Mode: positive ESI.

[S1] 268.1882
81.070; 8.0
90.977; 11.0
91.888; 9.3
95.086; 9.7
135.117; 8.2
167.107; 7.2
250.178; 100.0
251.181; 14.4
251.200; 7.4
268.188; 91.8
Losses from the precursor: H2O to 250.178. Ranked ion formulas (unconfirmed): C13H27NNaO3+ (score 0.18, explains 63%). RT = 4.1 min

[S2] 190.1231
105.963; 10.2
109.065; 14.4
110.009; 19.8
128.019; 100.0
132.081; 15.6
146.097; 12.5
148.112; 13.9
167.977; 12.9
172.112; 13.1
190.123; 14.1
Best ion formula, uncertain: C12H16NO+. Some main peaks are unassigned, so the spectrum may be mixed. RT = 4.2 min

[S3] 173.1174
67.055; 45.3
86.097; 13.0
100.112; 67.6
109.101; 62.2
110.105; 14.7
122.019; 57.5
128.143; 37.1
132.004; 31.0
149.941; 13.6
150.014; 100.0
Losses from the precursor: CH2O2 + H2O to 109.101. Small ions: 109.101 C8H13+, 100.112 C6H14N+, 67.055 C5H7+. RT = 4.2 min

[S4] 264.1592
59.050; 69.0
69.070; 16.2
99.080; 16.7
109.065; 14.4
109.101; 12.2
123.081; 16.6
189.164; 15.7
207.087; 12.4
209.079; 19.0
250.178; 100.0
Best ion formula, uncertain: C15H22NO3+. RT = 4.2 min.
Peak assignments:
  189.164 C14H21+ (loss of CHNO3)
  123.081 C8H11O+
  109.101 C8H13+
  109.065 C7H9O+
  99.080 C6H11O+
  69.070 C5H9+
  59.050 C3H7O+

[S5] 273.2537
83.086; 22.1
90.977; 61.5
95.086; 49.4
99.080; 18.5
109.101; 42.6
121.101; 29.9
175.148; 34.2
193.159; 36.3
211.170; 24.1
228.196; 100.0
Losses from the precursor: C2H7N to 228.196. Small ions: 109.101 C8H13+, 99.080 C6H11O+, 95.086 C7H11+, 83.086 C6H11+. RT = 4.1 min

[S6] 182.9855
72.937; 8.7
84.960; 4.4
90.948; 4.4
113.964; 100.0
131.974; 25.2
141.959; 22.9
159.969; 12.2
Likely inorganic or metal-containing ion. RT = 4.2 min

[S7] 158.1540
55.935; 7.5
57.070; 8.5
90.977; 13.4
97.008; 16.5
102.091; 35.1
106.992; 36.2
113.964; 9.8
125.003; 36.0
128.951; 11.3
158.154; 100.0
Composition C9H20NO+; not identified further. RT = 4.1 min

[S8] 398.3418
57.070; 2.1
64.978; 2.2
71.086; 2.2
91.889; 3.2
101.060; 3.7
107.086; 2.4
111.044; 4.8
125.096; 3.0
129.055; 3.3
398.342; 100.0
Best ion formula, uncertain: C27H44NO+. This scan alone may not settle the call. RT = 4.1 min

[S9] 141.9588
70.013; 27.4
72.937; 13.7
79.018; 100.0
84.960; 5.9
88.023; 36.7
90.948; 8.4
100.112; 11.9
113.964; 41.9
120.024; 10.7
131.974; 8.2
Reads as iron adduct ion (FeC3H4NO2+). This scan alone may not settle the call. RT = 4.1 min

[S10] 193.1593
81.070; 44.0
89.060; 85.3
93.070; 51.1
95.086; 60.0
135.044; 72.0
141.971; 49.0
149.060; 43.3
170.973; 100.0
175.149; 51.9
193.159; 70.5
Losses from the precursor: H2O to 175.149. Small ions: 95.086 C7H11+, 93.070 C7H9+, 81.070 C6H9+. RT = 4.1 min

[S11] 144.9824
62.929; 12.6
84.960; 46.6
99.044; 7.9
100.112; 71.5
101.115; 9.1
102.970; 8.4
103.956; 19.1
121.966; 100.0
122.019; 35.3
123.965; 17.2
Likely inorganic or metal-containing ion. This scan alone may not settle the call. RT = 4.1 min

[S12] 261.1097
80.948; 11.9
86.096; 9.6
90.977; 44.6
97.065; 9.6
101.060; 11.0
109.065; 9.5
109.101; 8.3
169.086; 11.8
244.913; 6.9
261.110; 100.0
Small ions: 169.086 C9H13O3+, 109.101 C8H13+, 109.065 C7H9O+, 101.060 C5H9O2+, 97.065 C6H9O+, 86.096 C5H12N+. RT = 4.1 min

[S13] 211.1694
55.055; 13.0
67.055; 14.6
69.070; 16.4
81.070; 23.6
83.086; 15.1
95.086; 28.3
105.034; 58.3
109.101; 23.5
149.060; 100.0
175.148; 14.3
Ion C13H23O2+, likely [M+H]+ of C13H22O2; structure open. RT = 4.2 min.
Peak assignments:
  175.148 C13H19+ (loss of 2 H2O)
  109.101 C8H13+
  95.086 C7H11+
  83.086 C6H11+
  81.070 C6H9+
  69.070 C5H9+
  67.055 C5H7+
  55.055 C4H7+

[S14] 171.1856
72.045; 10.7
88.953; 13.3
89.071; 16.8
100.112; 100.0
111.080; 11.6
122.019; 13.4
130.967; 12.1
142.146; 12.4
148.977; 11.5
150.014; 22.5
Ion C10H23N2+, likely [M+H]+ of C10H22N2; structure open. RT = 4.0 min.
Peak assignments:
  100.112 C6H14N+ (loss of C4H9N)

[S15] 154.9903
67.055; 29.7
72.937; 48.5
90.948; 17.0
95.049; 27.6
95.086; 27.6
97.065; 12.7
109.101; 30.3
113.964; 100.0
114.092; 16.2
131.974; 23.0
Reads as iron adduct ion (FeC4H7N2O+). RT = 4.1 min

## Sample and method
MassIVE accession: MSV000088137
